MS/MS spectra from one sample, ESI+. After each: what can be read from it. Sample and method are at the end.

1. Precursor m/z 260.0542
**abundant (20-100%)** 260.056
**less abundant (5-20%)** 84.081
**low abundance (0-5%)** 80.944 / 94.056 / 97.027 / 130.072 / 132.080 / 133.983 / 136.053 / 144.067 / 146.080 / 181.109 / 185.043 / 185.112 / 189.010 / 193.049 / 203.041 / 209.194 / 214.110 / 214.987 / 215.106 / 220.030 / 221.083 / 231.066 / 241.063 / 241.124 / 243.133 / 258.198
Fragments with one fitting formula: 146.080 C6H12NO3+. No formula scored well. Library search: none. RT = 16 s

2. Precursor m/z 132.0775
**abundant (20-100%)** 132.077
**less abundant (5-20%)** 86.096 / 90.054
Ion formula C4H10N3O2+; adduct and structure open. RT = 17 s

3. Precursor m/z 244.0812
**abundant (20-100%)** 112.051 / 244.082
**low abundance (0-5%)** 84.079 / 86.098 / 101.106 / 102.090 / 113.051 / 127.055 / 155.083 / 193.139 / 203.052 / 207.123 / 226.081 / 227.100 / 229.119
Ranked ion formulas (unconfirmed): C10H14NO6+ 0.15. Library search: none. RT = 17 s

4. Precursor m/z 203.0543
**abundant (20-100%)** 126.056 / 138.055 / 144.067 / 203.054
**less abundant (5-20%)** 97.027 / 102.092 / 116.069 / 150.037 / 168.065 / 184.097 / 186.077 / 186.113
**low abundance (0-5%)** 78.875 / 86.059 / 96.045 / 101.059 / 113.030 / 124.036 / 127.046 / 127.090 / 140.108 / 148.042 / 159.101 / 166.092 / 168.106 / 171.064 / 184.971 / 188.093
Ion formula probably C6H12NaO6+. This spectrum alone may not be enough to confirm it. RT = 17 s

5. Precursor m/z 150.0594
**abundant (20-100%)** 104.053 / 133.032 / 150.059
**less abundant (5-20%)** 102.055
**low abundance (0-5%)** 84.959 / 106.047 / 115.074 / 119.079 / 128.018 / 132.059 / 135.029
Likely Methionine, CSCCC(N)C(=O)O (C5H11NO2S, [M+H]+). Class: Carboxylic acids and derivatives. This scan alone may not settle the call. Estimated probability 0.84. RT = 20 s.
Ranked candidates for C5H11NO2S [M+H]+: Methionine, CSCCC(N)C(=O)O: 84%; other: 16%
Assigned peaks: 150.059 C5H12NO2S+ precursor; 133.032 C5H9O2S+; 104.053 C4H10NS+; 102.055 C4H8NO2+

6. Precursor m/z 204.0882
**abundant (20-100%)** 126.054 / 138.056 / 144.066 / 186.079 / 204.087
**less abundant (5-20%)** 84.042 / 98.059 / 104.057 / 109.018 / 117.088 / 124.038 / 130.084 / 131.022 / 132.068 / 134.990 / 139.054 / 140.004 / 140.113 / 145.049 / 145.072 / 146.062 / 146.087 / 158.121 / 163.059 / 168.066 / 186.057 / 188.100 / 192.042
Ion formula C8H14NO5+; adduct and structure open. May be an in-source fragment. Estimated probability 0.98. RT = 21 s.
Assigned peaks: 204.087 C8H14NO5+ precursor; 168.066 C8H10NO3+; 163.059 C6H11O5+; 145.049 C6H9O4+; 144.066 C6H10NO3+; 138.056 C7H8NO2+; 130.084 C6H12NO2+; 126.054 C6H8NO2+; 124.038 C6H6NO2+; 98.059 C5H8NO+

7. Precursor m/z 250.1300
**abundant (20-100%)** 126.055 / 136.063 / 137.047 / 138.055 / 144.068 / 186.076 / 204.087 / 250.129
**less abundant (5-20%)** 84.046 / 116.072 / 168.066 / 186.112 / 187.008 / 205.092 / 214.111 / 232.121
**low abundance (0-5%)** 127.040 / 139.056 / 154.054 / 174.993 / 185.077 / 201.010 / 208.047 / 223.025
[M+H]+ of C10H19NO6; best candidate, uncertain: CCOC1OC(CO)C(O)C(O)C1NC(C)=O. Class: Organooxygen compounds. Estimated probability 0.61. RT = 21 s.
Ranked candidates for C10H19NO6 [M+H]+: CCOC1OC(CO)C(O)C(O)C1NC(C)=O: 61%; COC1OC(CO)C(O)C(OC)C1NC(C)=O: 4%; other: 35%
Assigned peaks: 250.129 C10H20NO6+ precursor; 204.087 C8H14NO5+; 186.112 C9H16NO3+; 186.076 C8H12NO4+; 168.066 C8H10NO3+; 138.055 C7H8NO2+; 127.040 C6H7O3+; 126.055 C6H8NO2+; 116.072 C5H10NO2+; 84.046 C4H6NO+

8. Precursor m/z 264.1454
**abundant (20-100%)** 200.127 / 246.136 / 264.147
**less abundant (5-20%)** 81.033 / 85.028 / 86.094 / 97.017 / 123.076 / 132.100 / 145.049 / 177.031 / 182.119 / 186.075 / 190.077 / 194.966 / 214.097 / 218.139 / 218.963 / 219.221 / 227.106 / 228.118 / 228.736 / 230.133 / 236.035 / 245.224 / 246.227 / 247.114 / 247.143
Ion formula C11H22NO6+; adduct and structure open. This scan alone may not settle the call. RT = 23 s

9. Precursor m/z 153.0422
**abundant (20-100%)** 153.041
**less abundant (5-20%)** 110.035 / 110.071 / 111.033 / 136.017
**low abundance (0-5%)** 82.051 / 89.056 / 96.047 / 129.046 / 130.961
Ion formula C5H5N4O2+; adduct and structure open. This scan alone may not settle the call. RT = 24 s

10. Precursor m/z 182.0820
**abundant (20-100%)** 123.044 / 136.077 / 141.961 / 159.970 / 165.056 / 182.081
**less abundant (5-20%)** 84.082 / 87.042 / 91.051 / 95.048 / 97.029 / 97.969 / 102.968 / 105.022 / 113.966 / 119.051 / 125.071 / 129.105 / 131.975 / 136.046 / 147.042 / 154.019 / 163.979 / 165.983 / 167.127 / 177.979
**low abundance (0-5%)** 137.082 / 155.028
Ion formula C9H12NO3+; adduct and structure open. Some main peaks are unassigned, so the spectrum may be mixed. RT = 24 s

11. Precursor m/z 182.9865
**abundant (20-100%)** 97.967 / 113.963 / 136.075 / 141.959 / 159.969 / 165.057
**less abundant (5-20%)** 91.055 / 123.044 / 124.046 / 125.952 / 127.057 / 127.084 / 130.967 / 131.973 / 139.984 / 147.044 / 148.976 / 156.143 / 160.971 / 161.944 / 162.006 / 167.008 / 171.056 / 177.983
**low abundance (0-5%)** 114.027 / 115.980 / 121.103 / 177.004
Likely inorganic or metal-containing ion. Estimated probability 0.80. RT = 32 s

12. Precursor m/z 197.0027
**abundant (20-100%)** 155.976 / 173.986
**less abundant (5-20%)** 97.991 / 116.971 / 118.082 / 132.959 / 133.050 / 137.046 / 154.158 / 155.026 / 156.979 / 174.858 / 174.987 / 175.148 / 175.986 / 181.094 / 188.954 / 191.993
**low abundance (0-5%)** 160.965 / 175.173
Likely inorganic or metal-containing ion. This scan alone may not settle the call. Estimated probability 0.78. RT = 33 s

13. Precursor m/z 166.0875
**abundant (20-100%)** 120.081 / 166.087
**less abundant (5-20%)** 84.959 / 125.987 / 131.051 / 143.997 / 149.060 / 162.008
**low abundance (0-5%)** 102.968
[M+H]+ of C9H11NO2; best candidate, uncertain: Phenylalanine, NC(Cc1ccccc1)C(=O)O. This scan alone may not settle the call. Estimated probability 0.67. RT = 42 s.
Ranked candidates for C9H11NO2 [M+H]+: Phenylalanine, NC(Cc1ccccc1)C(=O)O: 67%; other: 33%
Assigned peaks: 166.087 C9H12NO2+ precursor; 149.060 C9H9O2+; 120.081 C8H10N+

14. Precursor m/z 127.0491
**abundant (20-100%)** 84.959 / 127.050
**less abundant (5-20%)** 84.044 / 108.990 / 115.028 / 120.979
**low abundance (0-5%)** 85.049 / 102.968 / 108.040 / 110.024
Ion formula C5H7N2O2+; adduct and structure open. This scan alone may not settle the call. RT = 45 s

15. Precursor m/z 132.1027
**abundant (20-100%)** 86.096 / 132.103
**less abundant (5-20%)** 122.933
[M+H]+ of C6H13NO2; a weak lead is Leucine, CC(C)CC(N)C(=O)O or something close to it. Class: Carboxylic acids and derivatives. This scan alone may not settle the call. Estimated probability 0.55. RT = 49 s.
Ranked candidates for C6H13NO2 [M+H]+: Leucine, CC(C)CC(N)C(=O)O: 55%; Isoleucine, CCC(C)C(N)C(=O)O: 8%; other: 37%
Assigned peaks: 132.103 C6H14NO2+ precursor; 86.096 C5H12N+

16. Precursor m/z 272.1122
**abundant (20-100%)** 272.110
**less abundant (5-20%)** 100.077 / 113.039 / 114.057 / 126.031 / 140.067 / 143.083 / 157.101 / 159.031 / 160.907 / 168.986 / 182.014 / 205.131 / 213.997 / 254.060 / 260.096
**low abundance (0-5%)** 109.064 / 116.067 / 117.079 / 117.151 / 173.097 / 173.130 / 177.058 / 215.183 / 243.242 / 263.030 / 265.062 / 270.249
Ion formula probably C10H19NNaO6+. This ion alone may not settle the call. RT = 54 s

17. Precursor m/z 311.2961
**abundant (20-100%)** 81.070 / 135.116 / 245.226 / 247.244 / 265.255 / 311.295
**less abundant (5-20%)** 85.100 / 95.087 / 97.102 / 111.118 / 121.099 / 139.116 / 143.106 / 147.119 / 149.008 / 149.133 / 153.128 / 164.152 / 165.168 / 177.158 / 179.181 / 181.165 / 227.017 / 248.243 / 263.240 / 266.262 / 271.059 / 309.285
Likely the lipid FA 18:1 ethyl ester (C20H38O2, [M+H]+). Estimated probability 0.84. RT = 57 s.
Assigned peaks: 311.295 C20H39O2+ precursor; 265.255 C18H33O+; 247.244 C18H31+; 245.226 C18H29+; 179.181 C13H23+; 153.128 C10H17O+; 149.133 C11H17+; 143.106 C8H15O2+; 135.116 C10H15+; 121.099 C9H13+; 111.118 C8H15+; 97.102 C7H13+; 95.087 C7H11+; 85.100 C6H13+; 81.070 C6H9+

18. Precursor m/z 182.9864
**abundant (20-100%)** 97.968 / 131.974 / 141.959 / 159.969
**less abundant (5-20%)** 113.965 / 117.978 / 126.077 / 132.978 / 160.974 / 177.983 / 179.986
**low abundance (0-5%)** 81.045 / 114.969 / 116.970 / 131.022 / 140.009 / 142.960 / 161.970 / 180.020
Likely inorganic or metal-containing ion. Estimated probability 0.80. RT = 59 s

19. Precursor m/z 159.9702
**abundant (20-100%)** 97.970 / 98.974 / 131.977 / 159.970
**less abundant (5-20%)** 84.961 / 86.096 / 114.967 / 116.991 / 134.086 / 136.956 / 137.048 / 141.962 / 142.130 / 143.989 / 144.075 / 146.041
Ion formula probably C4H2NO4S+. This scan alone may not settle the call. RT = 60 s

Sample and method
Organism or sample type: Mus musculus
Mass spectrometer: maXis
Preparation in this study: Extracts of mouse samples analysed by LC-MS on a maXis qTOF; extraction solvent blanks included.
Model: MUP-uPA
Dataset: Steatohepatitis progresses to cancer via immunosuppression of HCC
